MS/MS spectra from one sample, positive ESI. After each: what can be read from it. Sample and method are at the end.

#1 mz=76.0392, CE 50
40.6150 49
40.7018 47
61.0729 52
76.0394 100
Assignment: Tentative composition C2H6NO2+. This scan alone may not settle the call. Much of the strong signal is not assigned to this ion. RT = 10.1 min

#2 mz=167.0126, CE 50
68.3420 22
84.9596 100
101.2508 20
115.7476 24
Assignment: Likely inorganic or metal-containing ion. This scan alone may not settle the call. The spectrum may be mixed. RT = 10.1 min

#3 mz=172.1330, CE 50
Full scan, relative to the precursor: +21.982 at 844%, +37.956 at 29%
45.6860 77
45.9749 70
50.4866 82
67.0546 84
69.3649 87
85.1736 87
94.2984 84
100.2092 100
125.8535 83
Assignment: Ion formula C9H18NO2+; adduct and structure open. Much of the strong signal is not assigned to this ion. RT = 10.1 min

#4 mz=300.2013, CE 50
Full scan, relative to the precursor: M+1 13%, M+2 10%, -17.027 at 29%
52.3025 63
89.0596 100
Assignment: Tentative composition C12H30NO7+. This ion alone may not settle the call. RT = 10.1 min

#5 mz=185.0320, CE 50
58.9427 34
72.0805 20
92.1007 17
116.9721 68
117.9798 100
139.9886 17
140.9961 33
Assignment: Ion formula C5H10KN2O3+; adduct and structure open. This ion alone may not settle the call. Much of the strong signal is not assigned to this ion. The spectrum may be mixed. RT = 10.1 min

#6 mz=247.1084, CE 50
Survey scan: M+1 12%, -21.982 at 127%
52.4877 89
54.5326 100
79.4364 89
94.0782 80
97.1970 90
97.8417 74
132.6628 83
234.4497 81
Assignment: Ion formula C8H20N2NaO3S+; adduct and structure open. This scan alone may not settle the call. Much of the strong signal is not assigned to this ion. RT = 10.1 min

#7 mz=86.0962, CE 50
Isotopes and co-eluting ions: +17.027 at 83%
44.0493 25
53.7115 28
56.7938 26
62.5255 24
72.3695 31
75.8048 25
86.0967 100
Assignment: Losses from the precursor: C3H6 to 44.0493. Ion formula C5H12N+; adduct and structure open. This scan alone may not settle the call. RT = 10.1 min

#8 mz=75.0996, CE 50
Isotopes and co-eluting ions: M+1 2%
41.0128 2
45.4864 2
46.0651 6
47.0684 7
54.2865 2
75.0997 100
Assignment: Losses from the precursor: C2H4 to 47.0684. Ion formula C4H12N+; adduct and structure open. What was isolated is the M+1 isotope of that ion. RT = 10.1 min

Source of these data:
Sample origin: Homo sapiens (uninfected)
Mass spectrometer: Thermo Orbitrap Exploris 240
Material: red blood cells
Health: uninfected
Time: 8 h
Treatment: vehicle (DMSO)
Run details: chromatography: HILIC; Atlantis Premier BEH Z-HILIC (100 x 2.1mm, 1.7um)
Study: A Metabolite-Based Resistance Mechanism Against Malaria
